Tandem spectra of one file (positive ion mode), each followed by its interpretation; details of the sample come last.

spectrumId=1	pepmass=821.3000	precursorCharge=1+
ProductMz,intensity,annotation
181.0497,1000,C9H9O4+
167.0704,783,C9H11O3+
191.0704,627,C11H11O3+
137.0598,439,
173.0599,222,C11H9O2+
207.0653,211,C11H11O4+
385.1289,178,C21H21O7+
237.0752,163,C12H13O5+
209.0811,150,C11H13O4+
355.1178,145,C20H19O6+
417.1547,136,C22H25O8+
289.1071,124,C16H17O5+
205.0859,118,C12H13O3+
177.0547,118,C10H9O3+
153.0548,117,C8H9O3+
235.0966,109,C13H15O4+
219.0656,107,C12H11O4+
161.0599,98,C10H9O2+
233.0812,97,C13H13O4+
163.0758,94,C10H11O2+
357.1341,92,C20H21O6+
179.0703,88,C10H11O3+
192.0748,87,
295.0957,86,C18H15O4+
203.0703,84,C12H11O3+
131.0493,82,C9H7O+
107.0493,79,C7H7O+
149.0601,79,C9H9O2+
182.0532,72,
263.0917,71,C14H15O5+
145.0649,69,C10H9O+
165.0548,69,C9H9O3+
356.1237,66,
168.0741,65,
195.0651,64,C10H11O4+
151.0393,64,C8H7O3+
//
Ion formula probably C43H49O16+. Estimated probability 0.78. Observed at 225 s.

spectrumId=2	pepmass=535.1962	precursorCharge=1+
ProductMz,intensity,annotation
137.0597,1000,
177.0547,350,C10H9O3+
309.1115,302,C19H17O4+
337.1068,162,C20H17O5+
151.0754,123,C9H11O2+
455.1486,117,C28H23O6+ (C2H8O3 lost)
145.0285,114,C9H5O2+
161.0597,111,C10H9O2+
351.1228,104,C21H19O5+
131.0491,100,C9H7O+
203.0701,98,C12H11O3+
487.1751,86,C29H27O7+ (CH4O2 lost)
469.1649,82,C29H25O6+ (CH6O3 lost)
119.0491,81,C8H7O+
310.1165,80,
277.0854,75,C18H13O3+
427.1551,74,C27H23O5+
138.0631,66,
175.0754,62,C11H11O2+
285.1123,61,C17H17O4+
191.0702,60,C11H11O3+
319.0956,60,C20H15O4+
363.1241,59,C22H19O5+
265.0852,58,C17H13O3+
437.1391,54,C28H21O5+ (C2H10O4 lost)
297.1110,53,C18H17O4+
325.1069,50,C19H17O5+
333.1119,48,C21H17O4+
147.0440,47,C9H7O2+
283.0967,46,C17H15O4+
215.0701,46,C13H11O3+
121.0283,44,C7H5O2+
305.0809,44,C19H13O4+
217.0860,44,C13H13O3+
307.0945,42,
149.0596,41,C9H9O2+
//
Ion C30H31O9+, likely [M+H]+ of C30H30O9; structure open. Estimated probability 0.80. Observed at 225 s.
Candidates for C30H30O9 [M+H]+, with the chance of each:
COC(=O)C=Cc1ccc(OC(CO)C(Oc2ccc(C=CC(=O)OC)cc2)c2ccc(O)c(OC)c2)cc1: 0.17
other: 0.83

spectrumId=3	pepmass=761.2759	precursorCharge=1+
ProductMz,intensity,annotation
167.0703,1000,C9H11O3+
191.0703,864,C11H11O3+
355.1178,822,C20H19O6+
181.0495,596,C9H9O4+
323.0912,568,C19H15O5+
151.0391,546,C8H7O3+
137.0597,501,
153.0547,400,C8H9O3+
133.0284,365,C8H5O2+
327.1224,340,C19H19O5+
565.2072,257,C31H33O10+
295.0948,227,
131.0493,226,C9H7O+
177.0545,199,C10H9O3+
329.1016,194,C18H17O6+
207.0652,185,C11H11O4+
165.0546,181,C9H9O3+
161.0596,171,C10H9O2+
149.0600,170,C9H9O2+
121.0284,164,C7H5O2+
151.0755,158,C9H11O2+
356.1198,153,
163.0755,148,C10H11O2+
203.0699,144,C12H11O3+
325.1053,140,C19H17O5+
357.1327,137,C20H21O6+
339.1231,128,C20H19O5+
337.1072,125,C20H17O5+
173.0598,116,C11H9O2+
367.1165,113,C21H19O6+
307.0943,111,
107.0490,111,C7H7O+
205.0863,111,C12H13O3+
385.1284,108,C21H21O7+
175.0758,106,C11H11O2+
324.0966,106,
//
Ion C41H45O14+, likely [M+H]+ of C41H44O14; structure open. Estimated probability 0.77. Observed at 225 s.

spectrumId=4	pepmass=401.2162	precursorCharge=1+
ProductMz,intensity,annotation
83.0857,1000,C6H11+
125.0961,767,C8H13O+
97.1012,586,C7H13+
175.0966,520,C8H15O4+
111.0804,478,C7H11O+
189.1121,458,C9H17O4+
401.2175,431,C20H33O8+ (precursor)
227.1278,360,C12H19O4+
55.0548,350,C4H7+
213.1120,317,C11H17O4+
167.0704,252,C9H11O3+
157.0862,217,C8H13O3+
107.0855,206,C8H11+
69.0702,179,C5H9+
67.0546,147,C5H7+
330.1098,135,
79.0544,111,C6H7+
171.1020,111,C9H15O3+
93.0699,106,C7H9+
95.0855,106,C7H11+
81.0701,106,C6H9+
151.1117,105,C10H15O+
383.2070,105,C20H31O7+ (H2O lost)
74.0967,103,
153.0910,101,C9H13O2+
135.0805,96,C9H11O+
139.0753,94,C8H11O2+
217.0861,93,C13H13O3+
383.1496,93,
107.0491,90,C7H7O+
129.0910,89,C7H13O2+
293.2111,86,C18H29O3+
315.0857,83,
97.0648,72,C6H9O+
109.1012,68,C8H13+
84.0889,64,
//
Ion formula probably C20H33O8+. Estimated probability 0.70. Observed at 226 s.

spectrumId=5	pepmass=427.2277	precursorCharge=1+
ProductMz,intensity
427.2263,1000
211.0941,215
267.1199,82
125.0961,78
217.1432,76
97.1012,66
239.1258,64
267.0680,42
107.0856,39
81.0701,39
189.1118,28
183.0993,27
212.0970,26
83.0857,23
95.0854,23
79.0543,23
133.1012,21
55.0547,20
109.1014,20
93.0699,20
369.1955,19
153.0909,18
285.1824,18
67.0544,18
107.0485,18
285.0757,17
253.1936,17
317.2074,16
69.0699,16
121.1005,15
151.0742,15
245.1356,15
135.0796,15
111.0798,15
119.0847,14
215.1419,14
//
Small ions: 133.1012 C10H13+, 125.0961 C8H13O+, 121.1005 C9H13+, 119.0847 C9H11+, 109.1014 C8H13+, 107.0856 C8H11+, 97.1012 C7H13+, 95.0854 C7H11+, 93.0699 C7H9+, 83.0857 C6H11+, 81.0701 C6H9+, 79.0543 C6H7+, 69.0699 C5H9+, 67.0544 C5H7+, 55.0547 C4H7+. Observed at 227 s.

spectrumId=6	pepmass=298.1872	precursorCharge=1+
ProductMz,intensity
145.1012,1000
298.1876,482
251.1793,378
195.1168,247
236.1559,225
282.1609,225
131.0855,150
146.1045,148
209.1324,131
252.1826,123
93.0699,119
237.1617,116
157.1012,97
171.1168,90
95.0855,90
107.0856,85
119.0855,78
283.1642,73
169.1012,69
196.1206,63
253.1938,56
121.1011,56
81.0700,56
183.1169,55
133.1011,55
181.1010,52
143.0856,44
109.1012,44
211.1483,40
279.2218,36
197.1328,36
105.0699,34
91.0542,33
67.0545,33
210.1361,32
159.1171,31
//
Ion formula probably C20H25O2+. The selected precursor is its M+1 isotope peak. Estimated probability 0.64. Observed at 227 s.

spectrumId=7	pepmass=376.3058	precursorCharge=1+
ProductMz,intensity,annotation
121.0648,1000,C8H9O+
95.0856,599,C7H11+
171.1018,518,C9H15O3+
107.0856,431,C8H11+
125.0961,403,C8H13O+
109.1014,386,C8H13+
173.1177,375,C9H17O3+
153.0912,367,C9H13O2+
81.0701,359,C6H9+
155.1068,351,C9H15O2+
93.0700,345,C7H9+
105.0701,312,C8H9+
123.0805,312,C8H11O+
67.0546,311,C5H7+
151.0753,309,C9H11O2+
189.1129,283,C9H17O4+
83.0858,275,C6H11+
137.0597,261,
135.0804,246,C9H11O+
357.2048,237,
97.0648,227,C6H9O+
79.0544,226,C6H7+
97.1013,225,C7H13+
99.0804,216,C6H11O+
121.1011,213,C9H13+
133.1013,212,C10H13+
277.2176,198,C18H29O2+ (C2H13NO3 lost)
111.0804,190,C7H11O+
69.0703,188,C5H9+
55.0547,186,C4H7+
323.1846,177,
169.0867,175,C9H13O3+
161.0963,172,C11H13O+
341.1967,170,
119.0856,169,C9H11+
149.0962,161,C10H13O+
//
Ion formula probably C20H42NO5+. This scan alone may not settle the call. Estimated probability 0.69. Observed at 228 s.
Candidates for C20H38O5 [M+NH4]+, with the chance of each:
3-(10-hydroxydecanoyloxy)decanoic acid, CCCCCCCC(CC(=O)O)OC(=O)CCCCCCCCCO: 0.19
other: 0.81

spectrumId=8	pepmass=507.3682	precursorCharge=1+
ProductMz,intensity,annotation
121.0284,1000,C7H5O2+
215.0704,765,C13H11O3+
167.0703,702,C9H11O3+
277.2158,543,C18H29O2+
81.0701,422,C6H9+
95.0856,358,C7H11+
337.1068,298,
93.0700,292,C7H9+
295.2264,290,C18H31O3+
67.0546,263,C5H7+
139.1118,262,C9H15O+
121.1012,260,C9H13+
107.0856,253,C8H11+
125.0961,253,C8H13O+
69.0702,247,C5H9+
97.1013,232,C7H13+
109.1012,213,C8H13+
147.1170,207,C11H15+
83.0857,197,C6H11+
133.1013,185,C10H13+
79.0545,183,C6H7+
135.1167,182,C10H15+
189.1121,179,C9H17O4+
119.0856,174,C9H11+
227.1273,173,C12H19O4+
99.0806,170,C6H11O+
131.0855,161,C10H11+
71.0859,154,C5H11+
105.0700,152,C8H9+
151.1117,150,C10H15O+
161.1327,149,C12H17+
91.0543,140,C7H7+
177.0547,139,C10H9O3+
351.1224,132,
163.1120,127,C11H15O+
137.0596,125,
//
Composition C30H51O6+; not identified further. This scan alone may not settle the call. Estimated probability 0.94. Observed at 229 s.

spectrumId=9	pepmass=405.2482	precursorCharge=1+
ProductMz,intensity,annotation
125.0961,1000,C8H13O+
189.1121,810,C9H17O4+
97.1012,790,C7H13+
387.2379,667,C20H35O7+ (H2O lost)
227.1278,419,C12H19O4+
245.1382,378,C12H21O5+
217.1436,334,C11H21O4+
83.0856,263,C6H11+
107.0855,246,C8H11+
55.0547,210,C4H7+
369.2275,194,C20H33O6+ (2 H2O lost)
388.2415,171,
171.1015,169,C9H15O3+
79.0544,159,C6H7+
143.1066,146,C8H15O2+
67.0546,141,C5H7+
81.0700,137,C6H9+
173.1175,106,C9H17O3+
153.0910,106,C9H13O2+
277.2153,95,C18H29O2+
109.1013,92,C8H13+
234.1489,85,
95.0855,82,C7H11+
135.0805,80,C9H11O+
126.0995,79,
93.0699,78,C7H9+
190.1155,76,
199.1328,73,C11H19O3+
371.2071,72,C19H31O7+ (CH6O lost)
69.0702,68,C5H9+
69.0338,63,C4H5O+
370.2305,58,
98.1045,58,
155.1068,58,C9H15O2+
228.1310,47,
246.1414,47,
//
Ion formula probably C20H37O8+. Observed at 229 s.

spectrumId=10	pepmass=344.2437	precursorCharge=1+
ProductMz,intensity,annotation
291.1950,1000,C18H27O3+ (2 H2O + NH3 lost)
121.0284,970,C7H5O2+
95.0855,600,C7H11+
151.0754,576,C9H11O2+
123.0804,548,C8H11O+
121.0648,523,C8H9O+
81.0700,502,C6H9+
209.1169,493,
273.1847,484,C18H25O2+ (H9NO3 lost)
313.1061,447,
125.0961,444,C8H13O+
93.0699,431,C7H9+
107.0855,418,C8H11+
191.1065,393,
105.0699,392,C8H9+
109.1012,390,C8H13+
99.0804,358,C6H11O+
131.0855,353,C10H11+
169.0863,336,C9H13O3+
67.0546,333,C5H7+
121.1012,317,C9H13+
151.1117,305,C10H15O+
133.1011,303,C10H13+
137.0597,300,
79.0544,299,C6H7+
137.0961,293,C9H13O+
149.0961,293,C10H13O+
309.2054,292,C18H29O4+ (H2O + NH3 lost)
139.0754,272,C8H11O2+
83.0857,266,C6H11+
71.0858,262,C5H11+
119.0856,259,C9H11+
139.1118,258,C9H15O+
135.0804,256,C9H11O+
97.0648,250,C6H9O+
97.1012,248,C7H13+
//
Ion C18H34NO5+, likely [M+NH4]+ of C18H30O5; structure open. This scan alone may not settle the call. Estimated probability 0.77. Observed at 230 s.

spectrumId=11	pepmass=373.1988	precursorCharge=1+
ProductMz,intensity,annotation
373.1988,1000,C20H30NaO5+ (precursor)
95.0855,178,C7H11+
275.1999,156,C18H27O2+ (C2H3NaO3 lost)
93.0699,139,C7H9+
137.0960,131,C9H13O+
81.0700,130,C6H9+
113.0597,124,C6H9O2+
109.1012,119,C8H13+
155.1066,116,C9H15O2+
167.0702,113,C9H11O3+
119.0856,108,C9H11+
227.1276,107,C12H19O4+
355.1869,105,C20H28NaO4+ (H2O lost)
107.0855,102,C8H11+
111.0805,100,C7H11O+
121.1012,96,C9H13+
67.0546,94,C5H7+
125.0960,94,C8H13O+
163.1119,91,C11H15O+
107.0491,88,C7H7O+
139.0753,88,C8H11O2+
123.0804,85,C8H11O+
99.0804,84,C6H11O+
105.0699,83,C8H9+
133.1010,82,C10H13+
137.0596,80,
83.0857,76,C6H11+
79.0544,76,C6H7+
145.1012,76,C11H13+
95.0492,76,C6H7O+
131.0856,75,C10H11+
85.0649,74,C5H9O+
91.0541,73,C7H7+
71.0494,73,C4H7O+
149.0961,72,C10H13O+
97.0647,71,C6H9O+
//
Ion C20H30NaO5+, likely [M+Na]+ of C20H30O5; structure open. This scan alone may not settle the call. Estimated probability 0.79. Observed at 231 s.

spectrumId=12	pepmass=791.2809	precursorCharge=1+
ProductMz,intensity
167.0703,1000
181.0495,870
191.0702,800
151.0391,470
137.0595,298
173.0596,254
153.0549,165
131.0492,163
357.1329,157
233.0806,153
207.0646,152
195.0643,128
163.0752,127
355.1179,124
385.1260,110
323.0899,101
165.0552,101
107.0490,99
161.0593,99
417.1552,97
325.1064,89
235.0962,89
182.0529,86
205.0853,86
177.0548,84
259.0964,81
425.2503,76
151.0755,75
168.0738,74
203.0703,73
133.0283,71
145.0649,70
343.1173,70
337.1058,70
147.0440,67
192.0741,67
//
Small ions: 153.0549 C8H9O3+. Observed at 231 s.

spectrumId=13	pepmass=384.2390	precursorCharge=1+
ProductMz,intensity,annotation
167.1067,1000,C10H15O2+
257.1898,961,C18H25O+
131.0491,926,C9H7O+
149.0962,655,C10H13O+
303.1947,641,C19H27O3+ (CH7NO3 lost)
107.0855,634,C8H11+
285.1845,610,C19H25O2+ (CH9NO4 lost)
349.2009,472,C20H29O5+ (H2O + NH3 lost)
171.1167,350,C13H15+
109.1012,348,C8H13+
95.0855,342,C7H11+
331.1901,341,C20H27O4+ (2 H2O + NH3 lost)
321.2055,327,C19H29O4+ (CH5NO2 lost)
275.1998,289,C18H27O2+
293.2107,261,C18H29O3+ (C2H5NO3 lost)
121.1011,238,C9H13+
159.1168,220,C12H15+
93.0699,219,C7H9+
67.0546,218,C5H7+
125.0960,215,C8H13O+
155.1066,209,C9H15O2+
81.0701,199,C6H9+
133.1011,198,C10H13+
99.0805,192,C6H11O+
305.0801,186,
335.0909,184,
59.0608,183,
258.1931,178,
83.0857,177,C6H11+
71.0859,175,C5H11+
267.1742,172,C19H23O+
151.1118,172,C10H15O+
119.0855,171,C9H11+
239.1797,171,C18H23+
173.1325,168,C13H17+
85.0648,166,C5H9O+
//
Ion C20H34NO6+, likely [M+NH4]+ of C20H30O6; structure open. Estimated probability 0.85. Observed at 232 s.

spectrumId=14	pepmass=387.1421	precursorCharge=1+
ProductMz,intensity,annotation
137.0598,1000,
167.0704,563,C9H11O3+
95.0856,449,C7H11+
181.0495,395,C9H9O4+
107.0857,374,C8H11+
387.1407,356,C21H23O7+ (precursor)
93.0699,343,C7H9+
119.0855,332,C9H11+
109.1011,322,C8H13+
121.1012,311,C9H13+
287.1999,304,
81.0701,294,C6H9+
125.0962,277,C8H13O+
67.0546,275,C5H7+
99.0805,271,C6H11O+
151.0753,269,C9H11O2+
133.1013,266,C10H13+
123.0804,264,C8H11O+
167.1066,257,C10H15O2+
191.0700,256,C11H11O3+
59.0608,255,
149.0965,253,C10H13O+
153.0916,253,C9H13O2+
79.0545,246,C6H7+
353.1958,234,
337.1060,224,C20H17O5+ (CH6O2 lost)
269.1897,206,
83.0857,203,C6H11+
105.0700,200,C8H9+
107.0491,194,C7H7O+
137.0959,193,C9H13O+
217.1591,189,
71.0858,181,C5H11+
121.0651,181,C8H9O+
333.2041,178,
131.0853,177,C10H11+
//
Ion formula probably C21H23O7+. This scan alone may not settle the call. Estimated probability 0.90. Observed at 234 s.

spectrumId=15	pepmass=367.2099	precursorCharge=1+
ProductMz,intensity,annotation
367.2093,1000,C20H31O6+ (precursor)
167.1067,441,C10H15O2+
107.0855,407,C8H11+
149.0961,372,C10H13O+
285.1842,238,C19H25O2+ (CH6O4 lost)
303.1947,190,C19H27O3+ (CH2O2 + H2O lost)
349.2008,146,C20H29O5+ (H2O lost)
287.1993,143,C19H27O2+ (CH4O4 lost)
333.2055,140,
121.1012,138,C9H13+
269.1899,124,C19H25O+ (CH6O5 lost)
313.1793,117,C20H25O3+ (3 H2O lost)
133.1010,108,C10H13+
331.1902,105,C20H27O4+ (2 H2O lost)
95.0855,99,C7H11+
199.1481,98,C15H19+
217.1588,93,C15H21O+
315.1949,93,
93.0700,92,C7H9+
335.0908,86,
257.1896,84,C18H25O+
245.1534,82,C16H21O2+
109.1012,81,C8H13+
105.0699,76,C8H9+
189.1640,73,C14H21+
81.0700,73,C6H9+
173.1323,73,C13H17+
286.1877,72,
119.0856,72,C9H11+
275.1998,72,C18H27O2+ (C2H4O4 lost)
351.2170,72,
219.1382,71,C14H19O2+
159.1168,71,C12H15+
267.1739,71,C19H23O+
321.2045,68,C19H29O4+ (CH2O2 lost)
85.0649,65,C5H9O+
//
Ion C20H31O6+, likely [M+H]+ of C20H30O6; structure open. Estimated probability 0.81. Observed at 234 s.

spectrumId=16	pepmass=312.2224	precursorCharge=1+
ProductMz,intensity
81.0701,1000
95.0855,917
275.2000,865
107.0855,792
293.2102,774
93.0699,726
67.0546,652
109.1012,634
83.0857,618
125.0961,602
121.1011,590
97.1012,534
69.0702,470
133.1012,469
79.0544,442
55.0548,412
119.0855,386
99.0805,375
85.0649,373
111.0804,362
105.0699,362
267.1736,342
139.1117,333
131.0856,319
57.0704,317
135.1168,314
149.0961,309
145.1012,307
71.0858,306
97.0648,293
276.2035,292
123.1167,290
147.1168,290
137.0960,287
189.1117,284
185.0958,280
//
Ion formula probably C16H32NaO4+. The selected precursor is its M+1 isotope peak. Estimated probability 0.72. Observed at 234 s.

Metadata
Organism or sample type: Mus musculus
Mass spectrometer: Q Exactive
Preparation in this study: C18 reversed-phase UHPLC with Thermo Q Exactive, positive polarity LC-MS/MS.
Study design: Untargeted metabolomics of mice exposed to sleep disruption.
Treatment: sleep disruption (group not specified)
Method: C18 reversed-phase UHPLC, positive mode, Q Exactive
Strain: C57BL/6N
Title: ONR MouseStudy
Keywords: Sleep disruption
Repository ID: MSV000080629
